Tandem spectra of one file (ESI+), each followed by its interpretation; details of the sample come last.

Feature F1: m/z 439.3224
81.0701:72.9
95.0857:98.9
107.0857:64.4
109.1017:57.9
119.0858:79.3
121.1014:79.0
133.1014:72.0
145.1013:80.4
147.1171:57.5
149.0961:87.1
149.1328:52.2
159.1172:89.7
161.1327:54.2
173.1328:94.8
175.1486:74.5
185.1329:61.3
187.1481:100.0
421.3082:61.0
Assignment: By mass alone: 173.1328 C13H17+, 161.1327 C12H17+, 159.1172 C12H15+, 149.1328 C11H17+, 147.1171 C11H15+, 145.1013 C11H13+, 133.1014 C10H13+, 121.1014 C9H13+, 119.0858 C9H11+, 109.1017 C8H13+, 107.0857 C8H11+, 95.0857 C7H11+, 81.0701 C6H9+. Retention 256 s.

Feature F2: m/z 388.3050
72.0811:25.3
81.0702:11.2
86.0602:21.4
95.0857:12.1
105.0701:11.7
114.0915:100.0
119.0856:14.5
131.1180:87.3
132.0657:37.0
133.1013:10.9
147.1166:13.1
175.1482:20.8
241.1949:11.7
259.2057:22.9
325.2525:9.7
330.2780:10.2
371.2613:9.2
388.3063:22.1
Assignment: Ion formula probably C21H42NO5+. Estimated probability 0.68. Retention 292 s.
Fragment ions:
- 72.0811: C4H10N+
- 81.0702: C6H9+
- 86.0602: C4H8NO+
- 95.0857: C7H11+
- 105.0701: C8H9+
- 114.0915: C6H12NO+
- 119.0856: C9H11+
- 132.0657: C5H10NO3+
- 133.1013: C10H13+
- 147.1166: C11H15+
- 175.1482: C13H19+
- 241.1949: C18H25+ loss of C3H17NO5
- 259.2057: C18H27O+ loss of C3H15NO4
- 388.3063: C21H42NO5+ precursor

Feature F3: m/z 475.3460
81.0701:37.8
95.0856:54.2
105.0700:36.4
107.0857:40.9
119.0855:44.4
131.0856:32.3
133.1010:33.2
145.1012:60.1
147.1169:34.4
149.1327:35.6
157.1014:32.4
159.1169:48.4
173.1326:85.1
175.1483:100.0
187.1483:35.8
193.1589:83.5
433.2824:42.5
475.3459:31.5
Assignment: By mass alone: 173.1326 C13H17+, 159.1169 C12H15+, 157.1014 C12H13+, 149.1327 C11H17+, 147.1169 C11H15+, 145.1012 C11H13+, 133.1010 C10H13+, 131.0856 C10H11+, 119.0855 C9H11+, 107.0857 C8H11+, 105.0700 C8H9+, 95.0856 C7H11+, 81.0701 C6H9+. Tentative formulas, best first: C26H51O5S+, score 0.13. Retention 234 s.

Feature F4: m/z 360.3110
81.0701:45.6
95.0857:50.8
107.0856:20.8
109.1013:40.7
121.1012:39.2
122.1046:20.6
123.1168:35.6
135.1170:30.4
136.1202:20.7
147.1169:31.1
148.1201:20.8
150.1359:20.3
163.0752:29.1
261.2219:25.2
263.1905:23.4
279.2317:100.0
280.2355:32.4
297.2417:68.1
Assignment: C20H42NO4+; most likely C20H38O4 as [M+NH4]+. No structure assigned. A better scan would help confirm this. Estimated probability 0.81. Retention 281 s.
Fragment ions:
- 81.0701: C6H9+
- 95.0857: C7H11+
- 107.0856: C8H11+
- 109.1013: C8H13+
- 121.1012: C9H13+
- 123.1168: C9H15+
- 135.1170: C10H15+
- 147.1169: C11H15+
- 261.2219: C18H29O+ loss of C2H13NO3
- 279.2317: C18H31O2+ loss of C2H11NO2
- 297.2417: C18H33O3+ loss of C2H9NO

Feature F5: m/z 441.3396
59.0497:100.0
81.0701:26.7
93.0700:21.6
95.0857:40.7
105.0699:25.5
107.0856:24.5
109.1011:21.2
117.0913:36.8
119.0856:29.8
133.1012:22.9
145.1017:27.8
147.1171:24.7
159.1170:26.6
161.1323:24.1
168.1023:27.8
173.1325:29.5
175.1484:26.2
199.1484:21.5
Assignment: By mass alone: 173.1325 C13H17+, 161.1323 C12H17+, 159.1170 C12H15+, 147.1171 C11H15+, 145.1017 C11H13+, 133.1012 C10H13+, 119.0856 C9H11+, 109.1011 C8H13+, 107.0856 C8H11+, 105.0699 C8H9+, 95.0857 C7H11+, 93.0700 C7H9+, 81.0701 C6H9+, 59.0497 C3H7O+. Retention 224 s.

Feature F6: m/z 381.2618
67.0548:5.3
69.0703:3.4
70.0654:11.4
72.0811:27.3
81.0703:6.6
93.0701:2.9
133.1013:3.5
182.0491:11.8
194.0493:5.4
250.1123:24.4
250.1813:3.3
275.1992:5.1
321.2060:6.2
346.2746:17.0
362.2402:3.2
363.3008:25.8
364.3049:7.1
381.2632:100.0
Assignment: By mass alone: 133.1013 C10H13+, 93.0701 C7H9+, 81.0703 C6H9+, 72.0811 C4H10N+, 70.0654 C4H8N+, 69.0703 C5H9+, 67.0548 C5H7+. Often a marker: 70.0654 (proline immonium); isomers are possible. Retention 223 s.

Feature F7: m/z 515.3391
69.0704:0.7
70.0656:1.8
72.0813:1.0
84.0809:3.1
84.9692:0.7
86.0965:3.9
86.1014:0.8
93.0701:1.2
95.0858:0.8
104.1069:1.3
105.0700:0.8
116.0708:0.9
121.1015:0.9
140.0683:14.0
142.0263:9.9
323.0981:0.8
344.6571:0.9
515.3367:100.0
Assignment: By mass alone: 121.1015 C9H13+, 116.0708 C5H10NO2+, 105.0700 C8H9+, 104.1069 C5H14NO+, 95.0858 C7H11+, 93.0701 C7H9+, 86.0965 C5H12N+, 84.0809 C5H10N+, 72.0813 C4H10N+, 70.0656 C4H8N+, 69.0704 C5H9+. Often a marker: 86.0965 (leucine or isoleucine immonium), 84.0809 (lysine or pipecolate immonium); isomers are possible. Retention 217 s.

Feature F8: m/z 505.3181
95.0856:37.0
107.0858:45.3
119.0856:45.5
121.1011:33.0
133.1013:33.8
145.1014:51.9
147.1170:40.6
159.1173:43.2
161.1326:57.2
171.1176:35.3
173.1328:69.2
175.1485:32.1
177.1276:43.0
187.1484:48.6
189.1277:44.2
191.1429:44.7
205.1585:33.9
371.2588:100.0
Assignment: By mass alone: 173.1328 C13H17+, 171.1176 C13H15+, 161.1326 C12H17+, 159.1173 C12H15+, 147.1170 C11H15+, 145.1014 C11H13+, 133.1013 C10H13+, 121.1011 C9H13+, 119.0856 C9H11+, 107.0858 C8H11+, 95.0856 C7H11+. Retention 215 s.

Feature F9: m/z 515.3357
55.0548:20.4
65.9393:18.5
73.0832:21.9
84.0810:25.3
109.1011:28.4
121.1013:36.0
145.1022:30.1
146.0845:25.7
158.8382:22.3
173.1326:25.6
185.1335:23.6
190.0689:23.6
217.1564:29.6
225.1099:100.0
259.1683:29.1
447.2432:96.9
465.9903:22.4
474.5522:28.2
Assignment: By mass alone: 173.1326 C13H17+, 145.1022 C11H13+, 121.1013 C9H13+, 109.1011 C8H13+, 84.0810 C5H10N+, 55.0548 C4H7+. Often a marker: 84.0810 (lysine or pipecolate immonium); isomers are possible. Retention 279 s.

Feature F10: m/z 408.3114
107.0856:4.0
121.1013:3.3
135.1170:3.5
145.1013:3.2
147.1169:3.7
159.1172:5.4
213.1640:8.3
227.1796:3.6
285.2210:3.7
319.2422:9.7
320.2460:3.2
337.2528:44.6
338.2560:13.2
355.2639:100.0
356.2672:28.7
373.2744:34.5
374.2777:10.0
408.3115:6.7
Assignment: [M+NH4]+ of C24H38O4; a weak lead is 7alpha-hydroxy-3-oxo-5beta-cholan-24-oate, CC(CCC(=O)O)C1CCC2C3C(O)CC4CC(=O)CCC4(C)C3CCC12C or something close to it. Estimated probability 0.68. Retention 299 s.
Fragment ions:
- 159.1172: C12H15+
- 213.1640: C16H21+ loss of C8H21NO4
- 319.2422: C24H31+ loss of H11NO4
- 337.2528: C24H33O+ loss of H9NO3
- 355.2639: C24H35O2+ loss of 2 H2O + NH3
- 373.2744: C24H37O3+ loss of H2O + NH3
- 408.3115: C24H42NO4+ precursor
Ranked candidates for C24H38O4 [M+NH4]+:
- Apocholic acid, CC(CCC(=O)O)C1CCC2=C3CCC4CC(O)CCC4(C)C3CC(O)C21C 0.30
- 7alpha-hydroxy-3-oxo-5beta-cholan-24-oate, CC(CCC(=O)O)C1CCC2C3C(O)CC4CC(=O)CCC4(C)C3CCC12C 0.12
- other 0.58

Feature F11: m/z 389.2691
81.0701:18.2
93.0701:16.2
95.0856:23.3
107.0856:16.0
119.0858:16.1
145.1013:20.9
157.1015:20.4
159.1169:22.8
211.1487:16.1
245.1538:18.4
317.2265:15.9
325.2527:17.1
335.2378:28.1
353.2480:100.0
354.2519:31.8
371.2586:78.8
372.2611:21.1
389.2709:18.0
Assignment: [M+H-2H2O]+ of C24H40O6; probably CC(CCC(=O)O)C1CCC2C3C(O)C(O)C4CC(O)CCC4(C)C3CC(O)C12C or a near isomer. Likely class: Steroids and steroid derivatives. Estimated probability 0.83. Retention 229 s.
Fragment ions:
- 81.0701: C6H9+
- 93.0701: C7H9+
- 95.0856: C7H11+
- 107.0856: C8H11+
- 119.0858: C9H11+
- 145.1013: C11H13+
- 157.1015: C12H13+
- 159.1169: C12H15+
- 211.1487: C16H19+ loss of C8H18O4
- 245.1538: C16H21O2+ loss of C8H16O2
- 317.2265: C24H29+ loss of H8O4
- 325.2527: C23H33O+ loss of CH2O2 + H2O
- 335.2378: C24H31O+ loss of 3 H2O
- 353.2480: C24H33O2+ loss of 2 H2O
- 371.2586: C24H35O3+ loss of H2O
- 389.2709: C24H37O4+ precursor
Ranked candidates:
- 3beta,7alpha,12alpha-Trihydroxychol-5-en-24-oic Acid, CC(CCC(=O)O)C1CCC2C3C(O)C=C4CC(O)CCC4(C)C3CC(O)C12C as [M+H-H2O]+ 0.11
- CC(CCC(=O)O)C1CCC2C3C(O)C(O)C4CC(O)CCC4(C)C3CC(O)C12C as [M+H-2H2O]+ 0.05
- CC(CCC(=O)O)C1CCC2C3C(=O)C(O)C4CC(O)CCC4(C)C3CCC12C as [M+H-H2O]+ 0.04
- other 0.80

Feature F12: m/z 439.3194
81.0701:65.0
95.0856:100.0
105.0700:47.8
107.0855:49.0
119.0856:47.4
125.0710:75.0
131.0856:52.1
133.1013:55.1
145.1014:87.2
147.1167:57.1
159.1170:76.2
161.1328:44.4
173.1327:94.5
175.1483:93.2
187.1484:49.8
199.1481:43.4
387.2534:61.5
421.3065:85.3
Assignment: By mass alone: 173.1327 C13H17+, 161.1328 C12H17+, 159.1170 C12H15+, 147.1167 C11H15+, 145.1014 C11H13+, 133.1013 C10H13+, 131.0856 C10H11+, 119.0856 C9H11+, 107.0855 C8H11+, 105.0700 C8H9+, 95.0856 C7H11+, 81.0701 C6H9+. Tentative formulas, best first: C24H43N2O5+, score 0.15. Retention 234 s.

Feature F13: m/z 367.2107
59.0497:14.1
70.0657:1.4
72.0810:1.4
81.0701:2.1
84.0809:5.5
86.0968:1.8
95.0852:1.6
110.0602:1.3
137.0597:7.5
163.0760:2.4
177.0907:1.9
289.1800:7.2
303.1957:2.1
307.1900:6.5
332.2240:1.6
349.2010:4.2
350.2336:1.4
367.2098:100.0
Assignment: Mass differences fit H2O to 349.2010, C2H4O2 to 307.1900, CH2O2 + H2O to 303.1957. By mass alone: 95.0852 C7H11+, 86.0968 C5H12N+, 84.0809 C5H10N+, 81.0701 C6H9+, 72.0810 C4H10N+, 70.0657 C4H8N+, 59.0497 C3H7O+. Often a marker: 84.0809 (lysine or pipecolate immonium); isomers are possible. Retention 202 s.

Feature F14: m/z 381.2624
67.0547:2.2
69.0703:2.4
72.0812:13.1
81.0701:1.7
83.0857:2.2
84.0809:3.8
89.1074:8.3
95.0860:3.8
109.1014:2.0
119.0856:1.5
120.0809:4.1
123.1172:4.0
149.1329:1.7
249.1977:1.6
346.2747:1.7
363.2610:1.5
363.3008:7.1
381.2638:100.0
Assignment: By mass alone: 149.1329 C11H17+, 123.1172 C9H15+, 119.0856 C9H11+, 109.1014 C8H13+, 95.0860 C7H11+, 89.1074 C4H13N2+, 84.0809 C5H10N+, 83.0857 C6H11+, 81.0701 C6H9+, 72.0812 C4H10N+, 69.0703 C5H9+, 67.0547 C5H7+. Often a marker: 84.0809 (lysine or pipecolate immonium); isomers are possible. Retention 211 s.

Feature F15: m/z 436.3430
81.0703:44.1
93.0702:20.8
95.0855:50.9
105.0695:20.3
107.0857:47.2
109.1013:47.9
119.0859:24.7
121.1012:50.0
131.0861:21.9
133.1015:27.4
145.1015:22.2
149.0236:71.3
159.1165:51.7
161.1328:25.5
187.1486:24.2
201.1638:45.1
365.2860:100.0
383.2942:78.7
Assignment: Ion formula probably C26H46NO4+. Estimated probability 0.89. Retention 279 s.
Fragment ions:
- 81.0703: C6H9+
- 93.0702: C7H9+
- 95.0855: C7H11+
- 105.0695: C8H9+
- 107.0857: C8H11+
- 109.1013: C8H13+
- 119.0859: C9H11+
- 121.1012: C9H13+
- 131.0861: C10H11+
- 133.1015: C10H13+
- 145.1015: C11H13+
- 149.0236: C8H5O3+
- 159.1165: C12H15+
- 161.1328: C12H17+
- 187.1486: C14H19+
- 201.1638: C15H21+
- 365.2860: C26H37O+ loss of H9NO3
- 383.2942: C26H39O2+ loss of 2 H2O + NH3
Ranked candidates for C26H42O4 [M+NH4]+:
- C=C1C(=CC=C2CCCC3(C)C2CCC3C(O)CCCC(C)(C)O)CC(O)CC1O 0.06
- CC=C1C(O)C2C(CCC3(C)C(C(C)CCC(=O)O)CCC23)C2(C)CCC(O)CC12 0.05
- other 0.89

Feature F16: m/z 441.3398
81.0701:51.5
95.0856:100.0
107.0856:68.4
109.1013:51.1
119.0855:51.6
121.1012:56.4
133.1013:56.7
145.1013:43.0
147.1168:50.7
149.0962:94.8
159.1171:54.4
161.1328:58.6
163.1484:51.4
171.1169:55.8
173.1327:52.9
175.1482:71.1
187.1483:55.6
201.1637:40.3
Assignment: Tentative formulas, best first: C26H49O3S+, score 0.60. Under C26H49O3S+: assigned ions: 201.1637 C15H21+, 187.1483 C14H19+, 175.1482 C13H19+, 173.1327 C13H17+, 171.1169 C13H15+, 163.1484 C12H19+, 161.1328 C12H17+, 159.1171 C12H15+, 149.0962 C10H13O+, 147.1168 C11H15+, 145.1013 C11H13+, 133.1013 C10H13+, 121.1012 C9H13+, 119.0855 C9H11+, 109.1013 C8H13+, 107.0856 C8H11+, 95.0856 C7H11+, 81.0701 C6H9+. Retention 270 s.

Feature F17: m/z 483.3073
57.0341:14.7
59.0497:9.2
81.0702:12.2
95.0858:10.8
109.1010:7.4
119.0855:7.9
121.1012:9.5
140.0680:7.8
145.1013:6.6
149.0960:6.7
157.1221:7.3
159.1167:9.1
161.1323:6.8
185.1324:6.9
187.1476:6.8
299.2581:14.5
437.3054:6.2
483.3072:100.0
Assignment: Tentative formulas, best first: C25H43N2O7+, score 0.61; C23H48O8P+, score 0.20; C30H43O5+, score 0.13. The first would be C25H42N2O7 as [M+H]+. Under C25H43N2O7+: fragments: 299.2581 C18H35O3+, 187.1476 C14H19+, 185.1324 C14H17+, 161.1323 C12H17+, 159.1167 C12H15+, 157.1221 C9H17O2+, 149.0960 C10H13O+, 145.1013 C11H13+, 121.1012 C9H13+, 119.0855 C9H11+, 109.1010 C8H13+, 95.0858 C7H11+, 81.0702 C6H9+, 59.0497 C3H7O+, 57.0341 C3H5O+. Retention 293 s.

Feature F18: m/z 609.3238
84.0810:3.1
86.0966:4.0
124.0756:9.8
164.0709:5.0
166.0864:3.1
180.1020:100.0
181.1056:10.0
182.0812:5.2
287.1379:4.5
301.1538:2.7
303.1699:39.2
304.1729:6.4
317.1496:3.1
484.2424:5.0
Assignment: C33H45N4O7+; most likely C33H44N4O7 as [M+H]+. No structure assigned. Likely class: Tetrapyrroles and derivatives. Estimated probability 0.87. Retention 220 s.
Fragment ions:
- 124.0756: C7H10NO+
- 164.0709: C9H10NO2+
- 180.1020: C10H14NO2+
- 182.0812: C9H12NO3+
- 287.1379: C16H19N2O3+
- 303.1699: C17H23N2O3+
- 484.2424: C26H34N3O6+ loss of C7H11NO
Ranked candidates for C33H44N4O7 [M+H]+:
- CCC1=C(C)C(Cc2[nH]c(Cc3[nH]c(CC4NC(=O)C(C)=C4CCO)c(C)c3CCC(=O)O)c(CCC(=O)O)c2C)NC1=O 0.30
- CC=C1C(=O)NC(Cc2[nH]c(Cc3[nH]c(=CC4NC(=O)C(C)C4CC)c(=CO)c3CCC(=O)O)c(CCC(=O)O)c2C)C1C 0.04
- CCC1C(=O)NC(Cc2[nH]c(Cc3[nH]c(C=C4NC(=O)C(C)C4CC)c(C)c3CCC(=O)O)c(CCC(=O)O)c2C)C1=CO 0.04
- other 0.62

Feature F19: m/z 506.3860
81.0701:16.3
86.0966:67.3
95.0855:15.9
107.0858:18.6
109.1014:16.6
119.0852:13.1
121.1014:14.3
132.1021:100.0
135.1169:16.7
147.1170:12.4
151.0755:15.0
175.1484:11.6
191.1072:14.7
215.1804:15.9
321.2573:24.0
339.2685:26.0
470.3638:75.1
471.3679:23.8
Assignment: [M+H]+ of C30H51NO5; probably leucinodeoxycholic acid, CC(C)CC(NC(=O)CCC(C)C1CCC2C3CCC4CC(O)CCC4(C)C3CC(O)C12C)C(=O)O or a near isomer. Estimated probability 0.72. Retention 304 s.
Fragment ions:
- 81.0701: C6H9+
- 86.0966: C5H12N+
- 95.0855: C7H11+
- 107.0858: C8H11+
- 109.1014: C8H13+
- 119.0852: C9H11+
- 121.1014: C9H13+
- 132.1021: C6H14NO2+
- 135.1169: C10H15+
- 147.1170: C11H15+
- 151.0755: C9H11O2+
- 175.1484: C13H19+
- 191.1072: C12H15O2+
- 215.1804: C16H23+
- 470.3638: C30H48NO3+ loss of 2 H2O
Ranked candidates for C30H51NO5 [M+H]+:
- leucinodeoxycholic acid, CC(C)CC(NC(=O)CCC(C)C1CCC2C3CCC4CC(O)CCC4(C)C3CC(O)C12C)C(=O)O 0.72
- Ile-DCA, CCC(C)C(NC(=O)CCC(C)C1CCC2C3CCC4CC(O)CCC4(C)C3CC(O)C12C)C(=O)O 0.03
- other 0.25

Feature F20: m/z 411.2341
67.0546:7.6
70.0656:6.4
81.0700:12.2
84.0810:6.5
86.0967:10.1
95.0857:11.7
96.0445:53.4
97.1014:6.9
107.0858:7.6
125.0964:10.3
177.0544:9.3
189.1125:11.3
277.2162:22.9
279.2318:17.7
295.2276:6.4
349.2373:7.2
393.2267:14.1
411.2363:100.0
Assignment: By mass alone: 107.0858 C8H11+, 97.1014 C7H13+, 95.0857 C7H11+, 86.0967 C5H12N+, 84.0810 C5H10N+, 81.0700 C6H9+, 70.0656 C4H8N+, 67.0546 C5H7+. Often a marker: 86.0967 (leucine or isoleucine immonium); isomers are possible. Retention 194 s.

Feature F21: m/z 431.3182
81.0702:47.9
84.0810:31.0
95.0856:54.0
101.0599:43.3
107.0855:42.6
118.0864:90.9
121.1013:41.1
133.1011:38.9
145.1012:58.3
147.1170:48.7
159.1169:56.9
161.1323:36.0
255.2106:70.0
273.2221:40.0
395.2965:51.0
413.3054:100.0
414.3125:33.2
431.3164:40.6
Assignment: Mass differences fit 2 H2O to 395.2965. By mass alone: 161.1323 C12H17+, 159.1169 C12H15+, 147.1170 C11H15+, 145.1012 C11H13+, 133.1011 C10H13+, 121.1013 C9H13+, 118.0864 C5H12NO2+, 107.0855 C8H11+, 95.0856 C7H11+, 84.0810 C5H10N+, 81.0702 C6H9+. Often a marker: 84.0810 (lysine or pipecolate immonium); isomers are possible. Retention 214 s.

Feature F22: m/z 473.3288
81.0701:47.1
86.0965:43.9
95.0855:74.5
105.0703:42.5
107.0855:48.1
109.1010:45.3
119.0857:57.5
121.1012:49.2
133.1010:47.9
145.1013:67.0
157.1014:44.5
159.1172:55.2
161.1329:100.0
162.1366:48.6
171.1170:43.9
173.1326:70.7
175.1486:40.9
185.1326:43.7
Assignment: By mass alone: 173.1326 C13H17+, 171.1170 C13H15+, 161.1329 C12H17+, 159.1172 C12H15+, 157.1014 C12H13+, 145.1013 C11H13+, 133.1010 C10H13+, 121.1012 C9H13+, 119.0857 C9H11+, 109.1010 C8H13+, 107.0855 C8H11+, 105.0703 C8H9+, 95.0855 C7H11+, 86.0965 C5H12N+, 81.0701 C6H9+. Often a marker: 86.0965 (leucine or isoleucine immonium); isomers are possible. Retention 216 s.

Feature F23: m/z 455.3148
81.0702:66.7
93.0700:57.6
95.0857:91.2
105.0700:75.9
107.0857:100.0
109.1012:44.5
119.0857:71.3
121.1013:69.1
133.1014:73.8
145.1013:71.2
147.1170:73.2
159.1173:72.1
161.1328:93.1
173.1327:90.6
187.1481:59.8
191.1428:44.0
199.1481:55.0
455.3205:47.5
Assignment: By mass alone: 173.1327 C13H17+, 161.1328 C12H17+, 159.1173 C12H15+, 147.1170 C11H15+, 145.1013 C11H13+, 133.1014 C10H13+, 121.1013 C9H13+, 119.0857 C9H11+, 109.1012 C8H13+, 107.0857 C8H11+, 105.0700 C8H9+, 95.0857 C7H11+, 93.0700 C7H9+, 81.0702 C6H9+. Retention 208 s.

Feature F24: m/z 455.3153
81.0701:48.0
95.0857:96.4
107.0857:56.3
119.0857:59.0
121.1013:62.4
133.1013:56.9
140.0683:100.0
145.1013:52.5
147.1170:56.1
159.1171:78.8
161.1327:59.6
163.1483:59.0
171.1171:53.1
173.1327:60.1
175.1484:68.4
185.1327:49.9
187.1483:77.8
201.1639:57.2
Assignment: Composition C29H43O4+; not identified further. Estimated probability 1.00. Retention 282 s.
Fragment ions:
- 81.0701: C6H9+
- 95.0857: C7H11+
- 107.0857: C8H11+
- 119.0857: C9H11+
- 121.1013: C9H13+
- 133.1013: C10H13+
- 145.1013: C11H13+
- 147.1170: C11H15+
- 159.1171: C12H15+
- 161.1327: C12H17+
- 163.1483: C12H19+
- 171.1171: C13H15+
- 173.1327: C13H17+
- 175.1484: C13H19+
- 185.1327: C14H17+
- 187.1483: C14H19+
- 201.1639: C15H21+

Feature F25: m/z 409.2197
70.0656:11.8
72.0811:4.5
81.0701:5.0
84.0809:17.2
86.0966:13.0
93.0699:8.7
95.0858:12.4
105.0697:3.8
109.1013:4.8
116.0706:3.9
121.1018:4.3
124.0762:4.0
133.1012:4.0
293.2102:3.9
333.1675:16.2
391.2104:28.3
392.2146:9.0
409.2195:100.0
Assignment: Mass differences fit H2O to 391.2104. By mass alone: 133.1012 C10H13+, 124.0762 C7H10NO+, 121.1018 C9H13+, 116.0706 C5H10NO2+, 109.1013 C8H13+, 105.0697 C8H9+, 95.0858 C7H11+, 93.0699 C7H9+, 86.0966 C5H12N+, 84.0809 C5H10N+, 81.0701 C6H9+, 72.0811 C4H10N+, 70.0656 C4H8N+. Often a marker: 86.0966 (leucine or isoleucine immonium), 84.0809 (lysine or pipecolate immonium), 70.0656 (proline immonium); isomers are possible. Tentative formulas, best first: C17H33N2O9+, score 0.10. Retention 199 s.

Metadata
Species: Mus musculus
MS platform: QExactive
Run details: strain: DBA/2J; material: feces; time: 2 weeks
Dataset: Mouse Paroxetine administration
